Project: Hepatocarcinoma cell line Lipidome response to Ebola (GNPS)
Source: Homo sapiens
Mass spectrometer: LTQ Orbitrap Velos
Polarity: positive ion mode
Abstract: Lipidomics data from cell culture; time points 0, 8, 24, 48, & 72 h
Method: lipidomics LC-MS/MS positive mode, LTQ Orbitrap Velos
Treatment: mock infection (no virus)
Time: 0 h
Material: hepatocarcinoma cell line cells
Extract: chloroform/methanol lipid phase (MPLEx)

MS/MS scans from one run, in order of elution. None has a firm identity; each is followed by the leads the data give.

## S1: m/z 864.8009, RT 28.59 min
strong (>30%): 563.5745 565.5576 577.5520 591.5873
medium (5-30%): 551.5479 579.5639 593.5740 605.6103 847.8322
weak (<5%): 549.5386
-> Tentative composition C54H106NO6+. This scan alone may not settle the call.

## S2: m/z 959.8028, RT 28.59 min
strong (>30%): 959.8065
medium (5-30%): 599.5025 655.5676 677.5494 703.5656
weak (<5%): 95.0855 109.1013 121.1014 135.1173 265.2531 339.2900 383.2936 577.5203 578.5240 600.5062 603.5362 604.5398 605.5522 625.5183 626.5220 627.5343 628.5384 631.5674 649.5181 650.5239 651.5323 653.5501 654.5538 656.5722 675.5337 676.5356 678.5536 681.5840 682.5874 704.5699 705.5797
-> Tentative composition C61H108NaO6+.
Assigned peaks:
  m/z 95.0855 C7H11+
  m/z 109.1013 C8H13+
  m/z 121.1014 C9H13+
  m/z 135.1173 C10H15+
  m/z 265.2531 C18H33O+
  m/z 339.2900 C21H39O3+
  m/z 577.5203 C37H69O4+
  m/z 603.5362 C39H71O4+
  m/z 605.5522 C39H73O4+
  m/z 631.5674 C41H75O4+
  m/z 651.5323 C41H72NaO4+
  m/z 655.5676 C43H75O4+
  m/z 675.5337 C43H72NaO4+
  m/z 681.5840 C45H77O4+
  m/z 703.5656 C45H76NaO4+
  m/z 705.5797 C45H78NaO4+
  m/z 959.8065 C61H108NaO6+ (precursor)

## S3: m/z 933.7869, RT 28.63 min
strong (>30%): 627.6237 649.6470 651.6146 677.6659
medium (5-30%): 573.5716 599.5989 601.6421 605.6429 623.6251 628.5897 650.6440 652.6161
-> Tentative composition C59H106NaO6+. This scan alone may not settle the call.

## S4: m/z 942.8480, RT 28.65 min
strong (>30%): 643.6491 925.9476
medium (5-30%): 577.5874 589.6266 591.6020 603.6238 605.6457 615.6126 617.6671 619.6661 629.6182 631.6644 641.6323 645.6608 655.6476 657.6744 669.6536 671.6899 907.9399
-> Tentative composition C60H112NO6+.

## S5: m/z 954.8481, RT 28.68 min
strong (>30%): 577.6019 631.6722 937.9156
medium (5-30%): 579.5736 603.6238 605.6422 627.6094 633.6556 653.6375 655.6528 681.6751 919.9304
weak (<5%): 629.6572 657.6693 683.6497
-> Tentative composition C61H112NO6+.

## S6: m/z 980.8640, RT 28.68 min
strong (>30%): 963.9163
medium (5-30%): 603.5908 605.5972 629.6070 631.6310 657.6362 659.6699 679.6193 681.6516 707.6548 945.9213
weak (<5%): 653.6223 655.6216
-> Tentative composition C63H114NO6+. This scan alone may not settle the call.

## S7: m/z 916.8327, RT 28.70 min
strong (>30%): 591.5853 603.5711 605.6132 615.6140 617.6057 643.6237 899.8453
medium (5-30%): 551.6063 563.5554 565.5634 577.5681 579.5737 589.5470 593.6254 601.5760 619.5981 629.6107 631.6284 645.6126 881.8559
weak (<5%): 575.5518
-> Tentative composition C58H110NO6+.

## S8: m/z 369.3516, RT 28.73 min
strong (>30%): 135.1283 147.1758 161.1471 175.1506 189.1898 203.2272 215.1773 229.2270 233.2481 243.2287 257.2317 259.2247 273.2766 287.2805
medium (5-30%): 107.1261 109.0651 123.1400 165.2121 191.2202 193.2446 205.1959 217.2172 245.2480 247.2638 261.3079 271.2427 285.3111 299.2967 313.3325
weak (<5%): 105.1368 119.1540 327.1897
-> The ion is C27H45+. This scan alone may not settle the call. Much of the strong signal is not assigned to this ion.
